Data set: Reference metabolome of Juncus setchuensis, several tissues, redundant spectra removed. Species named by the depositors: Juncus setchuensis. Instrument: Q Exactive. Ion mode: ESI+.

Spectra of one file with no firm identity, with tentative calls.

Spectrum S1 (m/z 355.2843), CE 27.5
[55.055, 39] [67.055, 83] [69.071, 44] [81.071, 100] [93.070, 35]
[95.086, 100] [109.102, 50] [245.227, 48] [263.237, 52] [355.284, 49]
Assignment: C21H39O4+; most likely C21H38O4 as [M+H]+. No structure assigned.
Fragment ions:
- 55.055 = C4H7+
- 67.055 = C5H7+
- 69.071 = C5H9+
- 81.071 = C6H9+
- 93.070 = C7H9+
- 95.086 = C7H11+
- 109.102 = C8H13+
- 245.227 = C18H29+
- 263.237 = C18H31O+ (loss of C3H8O3)
- 355.284 = C21H39O4+ precursor

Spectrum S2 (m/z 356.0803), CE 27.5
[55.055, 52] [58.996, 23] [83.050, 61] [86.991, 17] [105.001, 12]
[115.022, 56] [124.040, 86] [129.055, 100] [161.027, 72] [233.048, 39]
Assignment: Ranked ion formulas (unconfirmed): C15H18NO7S+ (score 0.63, explains 63%). Assuming C15H18NO7S+: assigned ions: 233.048 C9H13O5S+, 161.027 C6H9O3S+, 129.055 C6H9O3+, 124.040 C6H6NO2+, 115.022 C5H7OS+, 105.001 C3H5O2S+, 86.991 C3H3OS+, 83.050 C5H7O+, 58.996 C2H3S+, 55.055 C4H7+.

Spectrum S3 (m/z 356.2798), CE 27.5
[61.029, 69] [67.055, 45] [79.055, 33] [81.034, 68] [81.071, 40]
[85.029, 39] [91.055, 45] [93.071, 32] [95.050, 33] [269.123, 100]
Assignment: Best ion formula, uncertain: C20H38NO4+.
Fragment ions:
- 61.029 = C2H5O2+
- 67.055 = C5H7+
- 79.055 = C6H7+
- 81.034 = C5H5O+
- 81.071 = C6H9+
- 85.029 = C4H5O2+
- 91.055 = C7H7+
- 93.071 = C7H9+
- 95.050 = C6H7O+
